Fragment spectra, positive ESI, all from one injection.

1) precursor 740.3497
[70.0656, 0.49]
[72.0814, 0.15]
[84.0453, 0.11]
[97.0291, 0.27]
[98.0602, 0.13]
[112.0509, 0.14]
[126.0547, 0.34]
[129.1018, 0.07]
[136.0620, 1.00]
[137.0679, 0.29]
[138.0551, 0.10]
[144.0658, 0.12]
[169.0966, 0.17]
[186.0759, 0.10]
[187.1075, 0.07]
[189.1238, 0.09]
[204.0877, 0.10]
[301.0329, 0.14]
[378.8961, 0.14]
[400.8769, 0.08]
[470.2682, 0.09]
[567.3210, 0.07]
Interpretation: By mass alone: 144.0658 C6H10NO3+, 138.0551 C7H8NO2+, 136.0620 C5H6N5+, 98.0602 C5H8NO+, 97.0291 C5H5O2+, 72.0814 C4H10N+, 70.0656 C4H8N+. Often a marker: 136.0620 (protonated adenine), 70.0656 (proline immonium); isomers are possible. No formula scored well. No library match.

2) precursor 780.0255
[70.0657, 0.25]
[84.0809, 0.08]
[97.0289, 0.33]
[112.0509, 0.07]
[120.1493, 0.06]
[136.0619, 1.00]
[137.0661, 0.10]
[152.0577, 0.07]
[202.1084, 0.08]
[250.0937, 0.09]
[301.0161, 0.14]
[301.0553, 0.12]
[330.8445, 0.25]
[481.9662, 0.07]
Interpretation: By mass alone: 136.0619 C5H6N5+, 97.0289 C5H5O2+, 84.0809 C5H10N+, 70.0657 C4H8N+. Often a marker: 136.0619 (protonated adenine), 70.0657 (proline immonium); isomers are possible. No formula scored well. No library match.

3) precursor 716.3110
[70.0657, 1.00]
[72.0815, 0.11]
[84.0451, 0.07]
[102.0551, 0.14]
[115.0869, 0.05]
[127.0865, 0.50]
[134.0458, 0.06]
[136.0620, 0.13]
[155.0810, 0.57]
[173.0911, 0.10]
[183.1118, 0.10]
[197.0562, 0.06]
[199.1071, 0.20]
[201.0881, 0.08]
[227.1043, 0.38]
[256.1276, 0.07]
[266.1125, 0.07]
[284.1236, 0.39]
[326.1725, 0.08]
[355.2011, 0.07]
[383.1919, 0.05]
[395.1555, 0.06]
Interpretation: By mass alone: 136.0620 C5H6N5+, 115.0869 C5H11N2O+, 102.0551 C4H8NO2+, 84.0451 C4H6NO+, 72.0815 C4H10N+, 70.0657 C4H8N+. Often a marker: 70.0657 (proline immonium); isomers are possible. No formula scored well. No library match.

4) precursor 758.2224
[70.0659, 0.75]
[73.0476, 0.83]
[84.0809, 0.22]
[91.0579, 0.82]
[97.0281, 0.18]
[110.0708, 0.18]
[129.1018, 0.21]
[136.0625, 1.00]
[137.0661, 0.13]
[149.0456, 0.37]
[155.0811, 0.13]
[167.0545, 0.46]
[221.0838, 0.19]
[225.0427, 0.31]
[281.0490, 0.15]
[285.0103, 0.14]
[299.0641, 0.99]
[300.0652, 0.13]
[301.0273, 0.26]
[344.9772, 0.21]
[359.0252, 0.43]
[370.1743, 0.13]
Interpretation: By mass alone: 110.0708 C5H8N3+, 84.0809 C5H10N+, 70.0659 C4H8N+. Often a marker: 110.0708 (histidine immonium), 84.0809 (lysine or pipecolate immonium), 70.0659 (proline immonium); isomers are possible. No formula scored well. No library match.

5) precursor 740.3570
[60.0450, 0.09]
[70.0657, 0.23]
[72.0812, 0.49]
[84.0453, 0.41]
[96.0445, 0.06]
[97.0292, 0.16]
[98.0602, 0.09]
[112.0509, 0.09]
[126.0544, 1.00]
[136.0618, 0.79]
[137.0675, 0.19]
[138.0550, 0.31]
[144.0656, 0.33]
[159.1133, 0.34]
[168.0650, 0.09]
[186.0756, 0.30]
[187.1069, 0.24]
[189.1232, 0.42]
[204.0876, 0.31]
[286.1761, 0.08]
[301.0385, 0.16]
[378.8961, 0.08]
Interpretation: By mass alone: 159.1133 C7H15N2O2+, 144.0656 C6H10NO3+, 138.0550 C7H8NO2+, 136.0618 C5H6N5+, 98.0602 C5H8NO+, 97.0292 C5H5O2+, 96.0445 C5H6NO+, 84.0453 C4H6NO+, 72.0812 C4H10N+, 70.0657 C4H8N+, 60.0450 C2H6NO+. Often a marker: 136.0618 (protonated adenine), 84.0453 (glutamate or glutamine fragment), 70.0657 (proline immonium); isomers are possible. No formula scored well. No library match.

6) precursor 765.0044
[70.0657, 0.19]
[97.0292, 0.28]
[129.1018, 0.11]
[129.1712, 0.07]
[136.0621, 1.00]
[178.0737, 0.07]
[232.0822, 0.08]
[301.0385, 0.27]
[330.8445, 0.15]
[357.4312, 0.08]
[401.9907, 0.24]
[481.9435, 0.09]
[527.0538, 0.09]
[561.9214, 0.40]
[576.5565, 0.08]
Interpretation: By mass alone: 97.0292 C5H5O2+, 70.0657 C4H8N+. Often a marker: 70.0657 (proline immonium); isomers are possible. No formula scored well. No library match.

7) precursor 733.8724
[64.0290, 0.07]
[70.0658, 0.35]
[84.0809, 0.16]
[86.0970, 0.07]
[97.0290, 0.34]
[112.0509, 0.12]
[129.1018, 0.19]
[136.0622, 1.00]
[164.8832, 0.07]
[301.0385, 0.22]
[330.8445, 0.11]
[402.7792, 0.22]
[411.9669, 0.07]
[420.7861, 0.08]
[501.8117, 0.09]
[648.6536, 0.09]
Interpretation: By mass alone: 97.0290 C5H5O2+, 86.0970 C5H12N+, 84.0809 C5H10N+, 70.0658 C4H8N+. Often a marker: 84.0809 (lysine or pipecolate immonium), 70.0658 (proline immonium); isomers are possible. No formula scored well. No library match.

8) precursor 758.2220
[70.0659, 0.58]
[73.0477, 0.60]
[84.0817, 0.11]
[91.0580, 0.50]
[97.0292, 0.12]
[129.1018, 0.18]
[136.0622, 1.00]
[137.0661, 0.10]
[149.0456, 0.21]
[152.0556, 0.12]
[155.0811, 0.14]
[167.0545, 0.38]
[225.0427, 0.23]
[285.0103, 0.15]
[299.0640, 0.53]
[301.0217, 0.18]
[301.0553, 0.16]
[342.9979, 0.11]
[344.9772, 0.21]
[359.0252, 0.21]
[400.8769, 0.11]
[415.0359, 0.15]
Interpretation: By mass alone: 97.0292 C5H5O2+, 70.0659 C4H8N+. Often a marker: 70.0659 (proline immonium); isomers are possible. No formula scored well. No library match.

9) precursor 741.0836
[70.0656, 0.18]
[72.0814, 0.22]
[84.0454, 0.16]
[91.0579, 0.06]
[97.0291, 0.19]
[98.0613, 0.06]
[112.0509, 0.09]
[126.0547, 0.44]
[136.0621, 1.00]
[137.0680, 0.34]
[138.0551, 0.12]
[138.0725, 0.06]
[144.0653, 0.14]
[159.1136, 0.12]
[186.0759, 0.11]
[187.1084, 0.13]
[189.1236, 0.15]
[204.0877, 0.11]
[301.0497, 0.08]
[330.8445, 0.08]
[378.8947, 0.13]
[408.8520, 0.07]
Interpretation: By mass alone: 144.0653 C6H10NO3+, 138.0551 C7H8NO2+, 97.0291 C5H5O2+, 72.0814 C4H10N+, 70.0656 C4H8N+. Often a marker: 70.0656 (proline immonium); isomers are possible. No formula scored well. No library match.

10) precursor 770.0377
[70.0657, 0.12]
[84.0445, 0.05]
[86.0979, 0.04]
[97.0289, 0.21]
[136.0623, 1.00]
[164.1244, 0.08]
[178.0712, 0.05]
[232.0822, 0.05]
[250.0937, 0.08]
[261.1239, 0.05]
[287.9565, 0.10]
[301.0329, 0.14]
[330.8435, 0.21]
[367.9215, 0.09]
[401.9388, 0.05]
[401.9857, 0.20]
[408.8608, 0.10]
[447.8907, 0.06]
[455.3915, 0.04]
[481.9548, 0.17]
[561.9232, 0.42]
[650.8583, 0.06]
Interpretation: By mass alone: 97.0289 C5H5O2+, 70.0657 C4H8N+. No formula scored well. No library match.

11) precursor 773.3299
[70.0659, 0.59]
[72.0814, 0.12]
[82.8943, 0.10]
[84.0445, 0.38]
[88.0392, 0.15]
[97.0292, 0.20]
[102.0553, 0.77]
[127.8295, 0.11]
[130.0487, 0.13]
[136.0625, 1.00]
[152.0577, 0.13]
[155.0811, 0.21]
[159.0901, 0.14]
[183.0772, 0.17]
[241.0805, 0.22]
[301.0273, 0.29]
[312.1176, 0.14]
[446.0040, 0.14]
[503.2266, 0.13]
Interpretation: By mass alone: 102.0553 C4H8NO2+, 97.0292 C5H5O2+, 88.0392 C3H6NO2+, 84.0445 C4H6NO+, 72.0814 C4H10N+, 70.0659 C4H8N+. Often a marker: 84.0445 (glutamate or glutamine fragment), 70.0659 (proline immonium); isomers are possible. No formula scored well. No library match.

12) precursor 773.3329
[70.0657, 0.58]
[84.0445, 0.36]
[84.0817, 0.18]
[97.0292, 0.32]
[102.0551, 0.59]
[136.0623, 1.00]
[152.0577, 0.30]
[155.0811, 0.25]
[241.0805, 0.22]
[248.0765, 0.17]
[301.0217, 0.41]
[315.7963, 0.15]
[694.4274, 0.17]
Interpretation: By mass alone: 102.0551 C4H8NO2+, 97.0292 C5H5O2+, 84.0445 C4H6NO+, 70.0657 C4H8N+. Often a marker: 84.0445 (glutamate or glutamine fragment), 70.0657 (proline immonium); isomers are possible. No formula scored well. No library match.

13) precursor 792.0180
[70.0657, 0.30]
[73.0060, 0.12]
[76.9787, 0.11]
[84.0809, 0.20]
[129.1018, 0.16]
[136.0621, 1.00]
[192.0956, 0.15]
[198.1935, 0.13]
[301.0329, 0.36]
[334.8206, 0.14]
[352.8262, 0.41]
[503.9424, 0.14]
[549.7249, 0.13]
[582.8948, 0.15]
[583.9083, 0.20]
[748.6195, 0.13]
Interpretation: By mass alone: 84.0809 C5H10N+, 70.0657 C4H8N+. Often a marker: 84.0809 (lysine or pipecolate immonium), 70.0657 (proline immonium); isomers are possible. No formula scored well. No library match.

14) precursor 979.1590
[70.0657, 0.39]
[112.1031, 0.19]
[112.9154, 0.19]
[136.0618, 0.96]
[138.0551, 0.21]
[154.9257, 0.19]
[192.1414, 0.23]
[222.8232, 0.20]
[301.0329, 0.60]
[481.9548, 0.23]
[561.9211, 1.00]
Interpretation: By mass alone: 138.0551 C7H8NO2+, 136.0618 C5H6N5+, 70.0657 C4H8N+. Often a marker: 136.0618 (protonated adenine), 70.0657 (proline immonium); isomers are possible. No formula scored well. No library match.

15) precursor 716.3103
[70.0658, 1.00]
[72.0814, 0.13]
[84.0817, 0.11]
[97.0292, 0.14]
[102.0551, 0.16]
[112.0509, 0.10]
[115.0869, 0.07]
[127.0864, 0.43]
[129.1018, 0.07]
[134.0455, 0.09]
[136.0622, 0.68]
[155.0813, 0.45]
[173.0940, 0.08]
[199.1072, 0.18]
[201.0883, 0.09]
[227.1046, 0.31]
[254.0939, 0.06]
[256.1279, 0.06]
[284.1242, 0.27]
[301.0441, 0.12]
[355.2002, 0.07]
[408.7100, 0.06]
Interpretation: By mass alone: 115.0869 C5H11N2O+, 102.0551 C4H8NO2+, 97.0292 C5H5O2+, 72.0814 C4H10N+, 70.0658 C4H8N+. Often a marker: 70.0658 (proline immonium); isomers are possible. No formula scored well. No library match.

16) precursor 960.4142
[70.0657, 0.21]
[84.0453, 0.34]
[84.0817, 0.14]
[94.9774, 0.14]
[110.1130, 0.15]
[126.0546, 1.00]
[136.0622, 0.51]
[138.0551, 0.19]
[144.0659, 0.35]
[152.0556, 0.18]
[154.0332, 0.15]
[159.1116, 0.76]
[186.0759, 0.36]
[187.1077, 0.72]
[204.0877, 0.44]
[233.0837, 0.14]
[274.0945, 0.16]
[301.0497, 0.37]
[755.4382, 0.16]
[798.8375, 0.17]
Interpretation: By mass alone: 144.0659 C6H10NO3+, 138.0551 C7H8NO2+, 70.0657 C4H8N+. Often a marker: 70.0657 (proline immonium); isomers are possible. No formula scored well. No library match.

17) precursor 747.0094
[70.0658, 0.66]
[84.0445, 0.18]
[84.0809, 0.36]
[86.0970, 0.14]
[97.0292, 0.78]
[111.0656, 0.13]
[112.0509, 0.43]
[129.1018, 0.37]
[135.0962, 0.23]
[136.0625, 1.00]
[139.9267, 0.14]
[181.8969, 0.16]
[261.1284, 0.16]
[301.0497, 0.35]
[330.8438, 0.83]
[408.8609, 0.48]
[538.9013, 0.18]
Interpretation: By mass alone: 97.0292 C5H5O2+, 86.0970 C5H12N+, 84.0809 C5H10N+, 84.0445 C4H6NO+, 70.0658 C4H8N+. Often a marker: 84.0809 (lysine or pipecolate immonium), 84.0445 (glutamate or glutamine fragment), 70.0658 (proline immonium); isomers are possible. No formula scored well. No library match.

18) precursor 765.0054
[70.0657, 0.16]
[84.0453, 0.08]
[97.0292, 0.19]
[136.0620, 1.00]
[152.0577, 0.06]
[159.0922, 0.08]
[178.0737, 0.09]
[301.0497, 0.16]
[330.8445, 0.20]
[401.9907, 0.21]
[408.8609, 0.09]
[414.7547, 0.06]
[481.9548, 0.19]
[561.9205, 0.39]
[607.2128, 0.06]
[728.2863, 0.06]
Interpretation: By mass alone: 159.0922 C10H11N2+, 136.0620 C5H6N5+, 97.0292 C5H5O2+, 70.0657 C4H8N+. Often a marker: 136.0620 (protonated adenine), 70.0657 (proline immonium); isomers are possible. No formula scored well. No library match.

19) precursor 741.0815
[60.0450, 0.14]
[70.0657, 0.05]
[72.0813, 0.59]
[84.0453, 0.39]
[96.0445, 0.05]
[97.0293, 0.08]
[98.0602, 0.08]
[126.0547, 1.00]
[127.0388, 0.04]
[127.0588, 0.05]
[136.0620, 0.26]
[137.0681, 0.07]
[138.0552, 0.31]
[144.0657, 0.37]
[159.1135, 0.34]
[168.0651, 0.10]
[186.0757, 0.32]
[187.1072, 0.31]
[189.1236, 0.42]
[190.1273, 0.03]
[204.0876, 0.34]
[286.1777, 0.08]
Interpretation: By mass alone: 144.0657 C6H10NO3+, 138.0552 C7H8NO2+, 136.0620 C5H6N5+, 98.0602 C5H8NO+, 97.0293 C5H5O2+, 96.0445 C5H6NO+, 72.0813 C4H10N+, 60.0450 C2H6NO+. Often a marker: 136.0620 (protonated adenine); isomers are possible. No formula scored well. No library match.

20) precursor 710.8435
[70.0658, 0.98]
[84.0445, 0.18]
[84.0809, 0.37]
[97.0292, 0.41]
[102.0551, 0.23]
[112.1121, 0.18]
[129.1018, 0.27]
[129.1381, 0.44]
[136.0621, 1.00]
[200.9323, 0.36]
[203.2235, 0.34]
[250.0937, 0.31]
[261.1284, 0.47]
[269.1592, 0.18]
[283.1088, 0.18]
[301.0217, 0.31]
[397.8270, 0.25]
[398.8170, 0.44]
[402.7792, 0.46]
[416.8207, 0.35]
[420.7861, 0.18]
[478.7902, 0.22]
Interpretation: By mass alone: 136.0621 C5H6N5+, 129.1381 C7H17N2+, 112.1121 C7H14N+, 102.0551 C4H8NO2+, 97.0292 C5H5O2+, 84.0809 C5H10N+, 84.0445 C4H6NO+, 70.0658 C4H8N+. Often a marker: 136.0621 (protonated adenine), 84.0809 (lysine or pipecolate immonium), 84.0445 (glutamate or glutamine fragment); isomers are possible. No formula scored well. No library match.

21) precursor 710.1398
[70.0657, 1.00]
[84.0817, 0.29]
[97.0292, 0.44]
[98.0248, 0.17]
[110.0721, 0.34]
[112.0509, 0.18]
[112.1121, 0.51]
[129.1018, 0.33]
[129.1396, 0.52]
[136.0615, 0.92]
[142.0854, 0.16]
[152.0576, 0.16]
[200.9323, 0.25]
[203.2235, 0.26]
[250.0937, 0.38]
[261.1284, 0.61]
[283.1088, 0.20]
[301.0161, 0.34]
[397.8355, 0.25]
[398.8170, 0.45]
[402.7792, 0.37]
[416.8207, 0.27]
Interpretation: By mass alone: 112.1121 C7H14N+, 97.0292 C5H5O2+, 70.0657 C4H8N+. Often a marker: 70.0657 (proline immonium); isomers are possible. No formula scored well. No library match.

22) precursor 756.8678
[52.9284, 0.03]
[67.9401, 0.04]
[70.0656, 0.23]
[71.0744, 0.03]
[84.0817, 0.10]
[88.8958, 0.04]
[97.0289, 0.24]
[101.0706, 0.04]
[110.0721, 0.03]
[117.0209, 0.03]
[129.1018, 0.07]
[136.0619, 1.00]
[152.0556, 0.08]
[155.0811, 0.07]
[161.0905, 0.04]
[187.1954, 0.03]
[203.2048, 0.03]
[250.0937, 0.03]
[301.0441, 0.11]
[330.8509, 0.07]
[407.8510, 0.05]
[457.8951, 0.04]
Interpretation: By mass alone: 136.0619 C5H6N5+, 97.0289 C5H5O2+, 70.0656 C4H8N+. Often a marker: 136.0619 (protonated adenine), 70.0656 (proline immonium); isomers are possible. No formula scored well. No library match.

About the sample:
Organism listed for the study: Rattus norvegicus
Acquired on: Thermo Q Exactive HF-X Orbitrap
Preparation in this study: Cells washed with PBS, quenched in methanol, extracted with methanol:water 4:1 by freeze-thaw, reconstituted in methanol:water 7:3. HSS T3 reversed-phase UPLC, Q Exactive HF-X, positive and negative ESI, full scan m/z 75-1000 with data-dependent MS2.
Sample: method: positive ion mode, reversed phase HSS T3; chromatography: Reversed phase; ACQUITY UPLC HSS T3 (100 x 2.1mm,1.8um); material: Rat H9C2 cell line
Dataset: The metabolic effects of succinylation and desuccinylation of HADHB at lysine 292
